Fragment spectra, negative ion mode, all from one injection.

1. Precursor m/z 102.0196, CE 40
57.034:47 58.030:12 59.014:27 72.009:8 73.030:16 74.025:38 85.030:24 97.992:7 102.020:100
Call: Ion formula C3H4NO3-; adduct and structure open. Retention time: 16.8 min.

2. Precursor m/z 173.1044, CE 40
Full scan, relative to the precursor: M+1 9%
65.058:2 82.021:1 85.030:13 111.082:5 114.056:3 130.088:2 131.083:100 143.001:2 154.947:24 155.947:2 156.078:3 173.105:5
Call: [M-H]- of C6H14N4O2, probably Arginine, NC(N)=NCCCC(N)C(=O)O. Class: Carboxylic acids and derivatives. Retention time: 16.8 min.
Ranked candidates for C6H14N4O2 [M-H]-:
- Arginine, NC(N)=NCCCC(N)C(=O)O, p=89%
- not listed, p=11%
Peak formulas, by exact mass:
- m/z 85.030 C4H5O2- (C2H8N4 lost)
- m/z 131.083 C5H11N2O2- (CH2N2 lost)
- m/z 173.105 C6H13N4O2- precursor

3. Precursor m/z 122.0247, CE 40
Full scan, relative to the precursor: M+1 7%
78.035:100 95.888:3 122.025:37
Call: Ion C6H4NO2-, likely [M-H]- of C6H5NO2; structure open. This scan alone may not settle the call. Retention time: 16.9 min.
Ranked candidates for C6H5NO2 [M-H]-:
- nicotinic acid, O=C(O)c1cccnc1, p=32%
- Isonicotinic acid, O=C(O)c1ccncc1, p=4%
- not listed, p=64%
Peak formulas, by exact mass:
- m/z 78.035 C5H4N- (CO2 lost)
- m/z 122.025 C6H4NO2- precursor

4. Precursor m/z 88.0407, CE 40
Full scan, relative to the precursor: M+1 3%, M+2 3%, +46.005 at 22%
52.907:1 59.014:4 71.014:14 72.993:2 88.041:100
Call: Ion C3H6NO2-, likely [M-H]- of C3H7NO2; structure open. Retention time: 16.9 min.
Ranked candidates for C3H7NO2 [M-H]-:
- Alanine, CC(N)C(=O)O, p=27%
- beta-Alanine, NCCC(=O)O, p=7%
- not listed, p=66%
Peak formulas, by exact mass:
- m/z 59.014 C2H3O2- (CH3N lost)
- m/z 71.014 C3H3O2- (NH3 lost)
- m/z 88.041 C3H6NO2- precursor

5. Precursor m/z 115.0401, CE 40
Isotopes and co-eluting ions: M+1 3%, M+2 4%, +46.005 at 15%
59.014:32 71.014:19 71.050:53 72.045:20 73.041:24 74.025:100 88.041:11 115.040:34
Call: Ion formula C5H7O3-; adduct and structure open. Retention time: 16.9 min.

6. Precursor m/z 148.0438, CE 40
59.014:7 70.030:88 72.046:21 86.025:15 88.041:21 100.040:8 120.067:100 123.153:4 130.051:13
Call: Ion formula C5H10NO2S-; adduct and structure open. Class: Carboxylic acids and derivatives. The spectrum may be mixed. Retention time: 16.9 min.
Peak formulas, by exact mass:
- m/z 59.014 C2H3O2- (C3H7NS lost)
- m/z 70.030 C3H4NO- (C2H6OS lost)
- m/z 72.046 C3H6NO- (C2H4OS lost)
- m/z 86.025 C3H4NO2- (C2H6S lost)
- m/z 88.041 C3H6NO2- (C2H4S lost)
- m/z 100.040 C4H6NO2- (CH4S lost)

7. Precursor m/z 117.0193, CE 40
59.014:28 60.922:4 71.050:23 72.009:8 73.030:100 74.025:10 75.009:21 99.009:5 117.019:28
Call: [M-H]- of C4H6O4; best candidate, uncertain: Succinic acid, O=C(O)CCC(=O)O. The spectrum may be mixed. Retention time: 17.0 min.
Ranked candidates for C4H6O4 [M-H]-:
- Succinic acid, O=C(O)CCC(=O)O, p=56%
- not listed, p=44%
Peak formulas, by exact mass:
- m/z 59.014 C2H3O2- (C2H2O2 lost)
- m/z 73.030 C3H5O2- (CO2 lost)
- m/z 75.009 C2H3O3- (C2H2O lost)
- m/z 99.009 C4H3O3- (H2O lost)
- m/z 117.019 C4H5O4- precursor

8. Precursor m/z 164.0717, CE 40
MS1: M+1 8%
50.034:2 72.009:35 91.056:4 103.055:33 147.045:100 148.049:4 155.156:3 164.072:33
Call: [M-H]- of C9H11NO2, probably Phenylalanine, NC(Cc1ccccc1)C(=O)O. Class: Carboxylic acids and derivatives. Retention time: 17.1 min.
Ranked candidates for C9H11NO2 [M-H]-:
- Phenylalanine, NC(Cc1ccccc1)C(=O)O, p=74%
- not listed, p=26%
Peak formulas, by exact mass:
- m/z 72.009 C2H2NO2- (C7H8 lost)
- m/z 91.056 C7H7- (C2H3NO2 lost)
- m/z 103.055 C8H7- (CH3NO2 lost)
- m/z 147.045 C9H7O2- (NH3 lost)
- m/z 164.072 C9H10NO2- precursor

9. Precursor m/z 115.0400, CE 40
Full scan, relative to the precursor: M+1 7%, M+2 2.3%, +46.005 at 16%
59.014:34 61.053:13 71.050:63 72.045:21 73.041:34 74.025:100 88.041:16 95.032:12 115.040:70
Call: Ion formula C5H7O3-; adduct and structure open. Retention time: 17.1 min.

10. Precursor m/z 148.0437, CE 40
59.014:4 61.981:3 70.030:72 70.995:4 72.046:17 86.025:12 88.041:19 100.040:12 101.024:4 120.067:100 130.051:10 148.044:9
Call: Ion formula C5H10NO2S-; adduct and structure open. Class: Carboxylic acids and derivatives. The spectrum may be mixed. Retention time: 17.1 min.
Peak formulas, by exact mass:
- m/z 59.014 C2H3O2- (C3H7NS lost)
- m/z 70.030 C3H4NO- (C2H6OS lost)
- m/z 72.046 C3H6NO- (C2H4OS lost)
- m/z 86.025 C3H4NO2- (C2H6S lost)
- m/z 88.041 C3H6NO2- (C2H4S lost)
- m/z 100.040 C4H6NO2- (CH4S lost)
- m/z 148.044 C5H10NO2S- precursor

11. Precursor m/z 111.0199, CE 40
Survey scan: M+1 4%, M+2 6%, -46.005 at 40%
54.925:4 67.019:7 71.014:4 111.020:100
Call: Ion formula C4H3N2O2-; adduct and structure open. Retention time: 17.1 min.

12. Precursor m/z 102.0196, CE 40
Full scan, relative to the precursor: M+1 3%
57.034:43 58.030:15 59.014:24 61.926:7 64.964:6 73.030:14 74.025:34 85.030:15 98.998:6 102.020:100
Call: Ion formula C3H4NO3-; adduct and structure open. Retention time: 17.2 min.

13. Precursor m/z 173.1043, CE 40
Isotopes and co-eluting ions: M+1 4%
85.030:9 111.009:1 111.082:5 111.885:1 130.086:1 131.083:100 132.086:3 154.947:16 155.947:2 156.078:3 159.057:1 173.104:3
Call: [M-H]- of C6H14N4O2, probably Arginine, NC(N)=NCCCC(N)C(=O)O. Class: Carboxylic acids and derivatives. Retention time: 17.2 min.
Ranked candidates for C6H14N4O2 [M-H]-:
- Arginine, NC(N)=NCCCC(N)C(=O)O, p=89%
- not listed, p=11%
Peak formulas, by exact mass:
- m/z 85.030 C4H5O2- (C2H8N4 lost)
- m/z 131.083 C5H11N2O2- (CH2N2 lost)
- m/z 173.104 C6H13N4O2- precursor

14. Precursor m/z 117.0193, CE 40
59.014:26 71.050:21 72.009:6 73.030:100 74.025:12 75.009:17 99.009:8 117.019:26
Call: [M-H]- of C4H6O4; best candidate, uncertain: Succinic acid, O=C(O)CCC(=O)O. The spectrum may be mixed. Retention time: 17.2 min.
Ranked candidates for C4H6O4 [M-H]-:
- Succinic acid, O=C(O)CCC(=O)O, p=56%
- not listed, p=44%
Peak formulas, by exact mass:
- m/z 59.014 C2H3O2- (C2H2O2 lost)
- m/z 73.030 C3H5O2- (CO2 lost)
- m/z 75.009 C2H3O3- (C2H2O lost)
- m/z 99.009 C4H3O3- (H2O lost)
- m/z 117.019 C4H5O4- precursor

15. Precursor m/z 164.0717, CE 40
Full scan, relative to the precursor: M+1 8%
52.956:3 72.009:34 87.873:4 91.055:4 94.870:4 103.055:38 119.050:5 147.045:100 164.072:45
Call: [M-H]- of C9H11NO2, probably Phenylalanine, NC(Cc1ccccc1)C(=O)O. Class: Carboxylic acids and derivatives. Retention time: 17.3 min.
Ranked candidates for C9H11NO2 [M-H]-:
- Phenylalanine, NC(Cc1ccccc1)C(=O)O, p=73%
- not listed, p=27%
Peak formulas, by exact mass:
- m/z 72.009 C2H2NO2- (C7H8 lost)
- m/z 103.055 C8H7- (CH3NO2 lost)
- m/z 119.050 C8H7O- (CH3NO lost)
- m/z 147.045 C9H7O2- (NH3 lost)
- m/z 164.072 C9H10NO2- precursor

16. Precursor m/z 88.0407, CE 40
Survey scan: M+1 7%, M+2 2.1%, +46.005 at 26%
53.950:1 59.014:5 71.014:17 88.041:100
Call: Tentatively beta-Alanine, NCCC(=O)O or a related isomer (C3H7NO2, [M-H]-). Retention time: 17.3 min.
Ranked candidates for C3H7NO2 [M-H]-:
- beta-Alanine, NCCC(=O)O, p=18%
- Alanine, CC(N)C(=O)O, p=18%
- Lactamide, CC(O)C(N)=O, p=4%
- not listed, p=60%
Peak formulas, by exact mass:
- m/z 59.014 C2H3O2- (CH3N lost)
- m/z 71.014 C3H3O2- (NH3 lost)
- m/z 88.041 C3H6NO2- precursor

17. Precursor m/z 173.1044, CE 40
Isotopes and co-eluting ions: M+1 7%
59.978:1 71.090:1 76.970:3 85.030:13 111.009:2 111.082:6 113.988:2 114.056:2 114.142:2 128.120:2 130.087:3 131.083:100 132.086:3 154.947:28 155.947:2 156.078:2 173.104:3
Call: Ion C6H13N4O2-, likely [M-H]- of C6H14N4O2; structure open. This scan alone may not settle the call. Retention time: 17.4 min.
Ranked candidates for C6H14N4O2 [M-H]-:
- Arginine, NC(N)=NCCCC(N)C(=O)O, p=17%
- 2-amino-4-[carbamimidoyl(methyl)amino]butanoic acid, CN(CCC(N)C(=O)O)C(=N)N, p=3%
- not listed, p=80%
Peak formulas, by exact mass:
- m/z 85.030 C4H5O2- (C2H8N4 lost)
- m/z 131.083 C5H11N2O2- (CH2N2 lost)
- m/z 173.104 C6H13N4O2- precursor

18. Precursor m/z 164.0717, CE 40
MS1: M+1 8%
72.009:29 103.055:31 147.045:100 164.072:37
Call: [M-H]- of C9H11NO2, probably Phenylalanine, NC(Cc1ccccc1)C(=O)O. Class: Carboxylic acids and derivatives. Retention time: 17.5 min.
Ranked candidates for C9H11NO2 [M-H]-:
- Phenylalanine, NC(Cc1ccccc1)C(=O)O, p=74%
- not listed, p=26%
Peak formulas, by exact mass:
- m/z 72.009 C2H2NO2- (C7H8 lost)
- m/z 103.055 C8H7- (CH3NO2 lost)
- m/z 147.045 C9H7O2- (NH3 lost)
- m/z 164.072 C9H10NO2- precursor

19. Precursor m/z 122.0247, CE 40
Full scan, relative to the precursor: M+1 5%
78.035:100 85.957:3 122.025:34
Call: Ion C6H4NO2-, likely [M-H]- of C6H5NO2; structure open. This scan alone may not settle the call. Retention time: 17.5 min.
Ranked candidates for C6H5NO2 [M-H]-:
- nicotinic acid, O=C(O)c1cccnc1, p=32%
- Isonicotinic acid, O=C(O)c1ccncc1, p=9%
- not listed, p=59%
Peak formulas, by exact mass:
- m/z 78.035 C5H4N- (CO2 lost)
- m/z 122.025 C6H4NO2- precursor

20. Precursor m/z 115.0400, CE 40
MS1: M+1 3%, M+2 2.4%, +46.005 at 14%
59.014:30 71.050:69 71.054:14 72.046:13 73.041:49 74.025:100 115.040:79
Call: Ion formula C5H7O3-; adduct and structure open. Retention time: 17.5 min.

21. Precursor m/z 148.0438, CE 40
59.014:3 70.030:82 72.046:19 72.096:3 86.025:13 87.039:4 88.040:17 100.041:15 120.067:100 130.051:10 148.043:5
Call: Ion formula C5H10NO2S-; adduct and structure open. Class: Carboxylic acids and derivatives. The spectrum may be mixed. Retention time: 17.5 min.
Peak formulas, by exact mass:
- m/z 70.030 C3H4NO- (C2H6OS lost)
- m/z 72.046 C3H6NO- (C2H4OS lost)
- m/z 86.025 C3H4NO2- (C2H6S lost)
- m/z 88.040 C3H6NO2- (C2H4S lost)
- m/z 100.041 C4H6NO2- (CH4S lost)
- m/z 148.043 C5H10NO2S- precursor

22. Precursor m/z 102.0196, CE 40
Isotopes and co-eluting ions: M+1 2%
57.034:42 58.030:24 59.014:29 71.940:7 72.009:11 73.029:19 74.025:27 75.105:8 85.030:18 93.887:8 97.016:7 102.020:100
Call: Ion formula C3H4NO3-; adduct and structure open. Retention time: 17.6 min.

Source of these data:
Organism or sample type: Mus musculus
Mass spectrometer: Thermo Q Exactive Orbitrap
Sample: extract: 80% methanol; material: T cells; chromatography: HILIC; XBridge Amide (100 x 4.6mm,3.5um)
Accession: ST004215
